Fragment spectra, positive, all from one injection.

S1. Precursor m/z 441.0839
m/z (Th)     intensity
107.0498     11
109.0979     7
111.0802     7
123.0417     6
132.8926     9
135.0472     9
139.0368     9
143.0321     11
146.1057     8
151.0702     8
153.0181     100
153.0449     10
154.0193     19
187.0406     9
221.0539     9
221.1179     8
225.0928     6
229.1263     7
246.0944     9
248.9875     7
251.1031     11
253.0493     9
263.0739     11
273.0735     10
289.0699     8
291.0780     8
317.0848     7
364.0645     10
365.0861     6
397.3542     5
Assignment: Fragments with one fitting formula: 107.0498 C7H7O+. Formula candidates: C20H17N4O6S+ 0.08. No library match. Retention time: 685 s.

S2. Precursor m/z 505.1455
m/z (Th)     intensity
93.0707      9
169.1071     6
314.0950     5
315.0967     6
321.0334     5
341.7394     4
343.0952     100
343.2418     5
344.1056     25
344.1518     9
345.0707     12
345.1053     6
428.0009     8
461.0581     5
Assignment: Losses from the precursor: C6H10O5 to 343.0952. Fragments with one fitting formula: 93.0707 C7H9+. No formula scored well. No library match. Retention time: 717 s.

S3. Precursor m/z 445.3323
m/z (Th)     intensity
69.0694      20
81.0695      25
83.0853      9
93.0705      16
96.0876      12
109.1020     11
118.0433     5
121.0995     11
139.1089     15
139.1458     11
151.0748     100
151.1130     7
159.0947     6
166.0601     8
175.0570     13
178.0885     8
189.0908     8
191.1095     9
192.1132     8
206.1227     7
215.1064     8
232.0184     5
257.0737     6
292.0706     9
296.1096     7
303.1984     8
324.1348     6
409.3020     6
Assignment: Fragments with one fitting formula: 93.0705 C7H9+, 83.0853 C6H11+, 81.0695 C6H9+, 69.0694 C5H9+. Formula candidates: C25H49O4S+ 0.12. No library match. Retention time: 696 s.

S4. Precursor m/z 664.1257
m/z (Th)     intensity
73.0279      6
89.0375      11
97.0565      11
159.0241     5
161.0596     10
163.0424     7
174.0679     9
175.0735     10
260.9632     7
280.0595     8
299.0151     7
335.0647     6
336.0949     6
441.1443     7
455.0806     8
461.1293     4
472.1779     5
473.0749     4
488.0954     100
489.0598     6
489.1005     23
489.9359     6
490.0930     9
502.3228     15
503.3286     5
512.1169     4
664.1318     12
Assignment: Losses from the precursor: C6H8O6 to 488.0954. Fragments with one fitting formula: 73.0279 C3H5O2+. No formula scored well. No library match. Retention time: 685 s.

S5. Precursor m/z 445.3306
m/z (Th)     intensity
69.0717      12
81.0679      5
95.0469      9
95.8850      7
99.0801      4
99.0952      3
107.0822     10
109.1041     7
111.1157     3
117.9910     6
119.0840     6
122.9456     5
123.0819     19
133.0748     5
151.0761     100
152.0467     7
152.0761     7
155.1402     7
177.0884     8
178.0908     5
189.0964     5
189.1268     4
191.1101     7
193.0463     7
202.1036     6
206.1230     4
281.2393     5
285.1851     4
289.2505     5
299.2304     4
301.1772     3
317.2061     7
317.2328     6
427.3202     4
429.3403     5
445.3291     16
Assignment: Ion formula C28H45O4+; adduct and structure open. This scan alone may not settle the call. Retention time: 685 s.

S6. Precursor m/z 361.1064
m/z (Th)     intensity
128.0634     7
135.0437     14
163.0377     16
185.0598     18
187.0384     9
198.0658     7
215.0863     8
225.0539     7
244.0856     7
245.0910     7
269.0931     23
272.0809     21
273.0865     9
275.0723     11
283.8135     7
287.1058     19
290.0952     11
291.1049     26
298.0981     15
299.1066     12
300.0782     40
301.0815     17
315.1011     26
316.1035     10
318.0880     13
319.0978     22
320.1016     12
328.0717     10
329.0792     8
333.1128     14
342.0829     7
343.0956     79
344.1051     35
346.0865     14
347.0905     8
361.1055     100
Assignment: C22H17O5+; most likely C22H16O5 as [M+H]+. No structure assigned. Retention time: 717 s.
Ranked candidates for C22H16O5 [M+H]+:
Cc1c(O)ccc2c1Oc1c(ccc(O)c1C)C21OC(=O)c2ccccc21 14%
not listed 86%
Annotated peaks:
135.0437 = C8H7O2+
163.0377 = C9H7O3+
185.0598 = C12H9O2+
187.0384 = C11H7O3+
215.0863 = C17H11+
225.0539 = C14H9O3+
272.0809 = C19H12O2+•
287.1058 = C20H15O2+
298.0981 = C21H14O2+•
299.1066 = C21H15O2+
300.0782 = C20H12O3+•
315.1011 = C21H15O3+
318.0880 = C20H14O4+•
319.0978 = C20H15O4+
320.1016 = C20H16O4+•
328.0717 = C21H12O4+•
329.0792 = C21H13O4+
333.1128 = C21H17O4+
343.0956 = C22H15O4+
344.1051 = C22H16O4+•
347.0905 = C21H15O5+
361.1055 = precursor

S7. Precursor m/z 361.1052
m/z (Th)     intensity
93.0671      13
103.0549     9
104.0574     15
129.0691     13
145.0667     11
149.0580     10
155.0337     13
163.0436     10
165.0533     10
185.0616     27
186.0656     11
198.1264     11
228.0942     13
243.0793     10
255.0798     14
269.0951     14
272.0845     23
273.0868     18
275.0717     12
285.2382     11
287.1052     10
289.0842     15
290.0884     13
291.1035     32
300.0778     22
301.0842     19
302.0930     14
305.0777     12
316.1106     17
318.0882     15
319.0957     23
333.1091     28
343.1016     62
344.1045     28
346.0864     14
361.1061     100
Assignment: Best ion formula, uncertain: C22H17O5+. Retention time: 715 s.

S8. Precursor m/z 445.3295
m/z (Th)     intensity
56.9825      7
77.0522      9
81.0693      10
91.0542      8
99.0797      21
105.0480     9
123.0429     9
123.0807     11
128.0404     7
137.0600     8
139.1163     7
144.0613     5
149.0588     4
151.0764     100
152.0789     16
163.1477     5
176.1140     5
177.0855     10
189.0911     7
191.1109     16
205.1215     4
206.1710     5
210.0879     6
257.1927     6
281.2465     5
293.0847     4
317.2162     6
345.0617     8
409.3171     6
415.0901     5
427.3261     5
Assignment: Ion formula C28H45O4+; adduct and structure open. Retention time: 684 s.

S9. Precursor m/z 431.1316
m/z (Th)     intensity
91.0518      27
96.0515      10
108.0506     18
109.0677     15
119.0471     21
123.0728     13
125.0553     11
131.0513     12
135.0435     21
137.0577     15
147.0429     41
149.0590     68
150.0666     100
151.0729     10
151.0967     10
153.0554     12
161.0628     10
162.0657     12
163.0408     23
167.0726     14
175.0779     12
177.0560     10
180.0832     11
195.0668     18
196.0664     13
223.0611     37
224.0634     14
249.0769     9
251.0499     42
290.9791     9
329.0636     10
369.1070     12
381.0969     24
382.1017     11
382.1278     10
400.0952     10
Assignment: Best ion formula, uncertain: C22H23O9+. Retention time: 701 s.

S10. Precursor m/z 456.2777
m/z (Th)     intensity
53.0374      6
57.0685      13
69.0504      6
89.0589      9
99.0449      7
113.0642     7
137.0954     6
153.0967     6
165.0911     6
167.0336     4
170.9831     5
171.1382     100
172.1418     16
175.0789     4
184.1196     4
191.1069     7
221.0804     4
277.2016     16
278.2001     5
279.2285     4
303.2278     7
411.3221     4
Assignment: Fragments with one fitting formula: 171.1382 C10H19O2+, 89.0589 C4H9O2+. No formula scored well. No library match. Retention time: 694 s.

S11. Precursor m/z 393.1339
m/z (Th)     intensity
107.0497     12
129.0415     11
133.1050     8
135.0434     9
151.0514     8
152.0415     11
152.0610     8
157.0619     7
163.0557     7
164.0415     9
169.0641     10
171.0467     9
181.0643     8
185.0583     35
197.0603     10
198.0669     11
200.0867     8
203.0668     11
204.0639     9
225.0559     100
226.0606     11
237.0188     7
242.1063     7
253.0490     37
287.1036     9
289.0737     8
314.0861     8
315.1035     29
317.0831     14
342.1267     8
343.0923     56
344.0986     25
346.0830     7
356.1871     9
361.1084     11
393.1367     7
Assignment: Best ion formula, uncertain: C23H21O6+. This scan alone may not settle the call. Retention time: 716 s.

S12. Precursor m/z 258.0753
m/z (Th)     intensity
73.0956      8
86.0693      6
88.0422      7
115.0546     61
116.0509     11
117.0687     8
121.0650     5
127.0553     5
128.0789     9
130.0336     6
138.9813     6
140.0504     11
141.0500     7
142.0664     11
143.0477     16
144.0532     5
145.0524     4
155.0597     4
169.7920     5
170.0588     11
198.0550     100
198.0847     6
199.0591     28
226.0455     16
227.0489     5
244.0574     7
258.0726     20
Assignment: C14H12NO4+; most likely C14H11NO4 as [M+H]+. No structure assigned. This scan alone may not settle the call. Retention time: 712 s.
Annotated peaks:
115.0546 = C9H7+
117.0687 = C9H9+
121.0650 = C8H9O+
170.0588 = C11H8NO+
198.0550 = C12H8NO2+
258.0726 = precursor

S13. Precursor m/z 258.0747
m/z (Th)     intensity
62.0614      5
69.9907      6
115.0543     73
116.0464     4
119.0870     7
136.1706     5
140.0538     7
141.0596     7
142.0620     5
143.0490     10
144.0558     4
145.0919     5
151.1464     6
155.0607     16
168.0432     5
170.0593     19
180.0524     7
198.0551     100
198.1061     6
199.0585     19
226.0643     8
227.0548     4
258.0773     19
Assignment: C14H12NO4+; most likely C14H11NO4 as [M+H]+. No structure assigned. This scan alone may not settle the call. Retention time: 712 s.
Annotated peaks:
115.0543 = C9H7+
143.0490 = C10H7O+
168.0432 = C11H6NO+
170.0593 = C11H8NO+
198.0551 = C12H8NO2+
258.0773 = precursor

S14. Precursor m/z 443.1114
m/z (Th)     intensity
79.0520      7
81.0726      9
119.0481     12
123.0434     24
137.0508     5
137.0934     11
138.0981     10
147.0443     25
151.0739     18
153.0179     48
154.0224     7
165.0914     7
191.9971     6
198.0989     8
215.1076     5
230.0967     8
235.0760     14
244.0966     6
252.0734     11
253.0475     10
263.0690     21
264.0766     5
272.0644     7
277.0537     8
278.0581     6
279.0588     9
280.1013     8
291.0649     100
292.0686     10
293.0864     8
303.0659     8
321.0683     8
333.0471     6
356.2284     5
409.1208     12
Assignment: Fragments with one fitting formula: 165.0914 C10H13O2+. No formula scored well. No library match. Retention time: 707 s.

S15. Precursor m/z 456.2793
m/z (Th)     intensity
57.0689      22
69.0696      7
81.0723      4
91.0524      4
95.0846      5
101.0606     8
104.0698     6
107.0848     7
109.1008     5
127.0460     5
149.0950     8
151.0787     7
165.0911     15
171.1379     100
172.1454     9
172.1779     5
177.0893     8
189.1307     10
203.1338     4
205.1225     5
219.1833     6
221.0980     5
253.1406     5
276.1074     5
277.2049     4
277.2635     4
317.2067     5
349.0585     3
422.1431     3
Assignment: Fragments with one fitting formula: 171.1379 C10H19O2+, 109.1008 C8H13+, 107.0848 C8H11+, 104.0698 C4H10NO2+, 69.0696 C5H9+, 57.0689 C4H9+. No formula scored well. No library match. Retention time: 693 s.

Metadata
Species: Nepenthes x ventrata
Acquired on: Bruker Daltonics maXis series
Time: 72 h
Material: leaf blade
Method: concentrated injection, positive mode
Treatment: fed Drosophila melanogaster
Extract: polar (methanol buffer)
Project: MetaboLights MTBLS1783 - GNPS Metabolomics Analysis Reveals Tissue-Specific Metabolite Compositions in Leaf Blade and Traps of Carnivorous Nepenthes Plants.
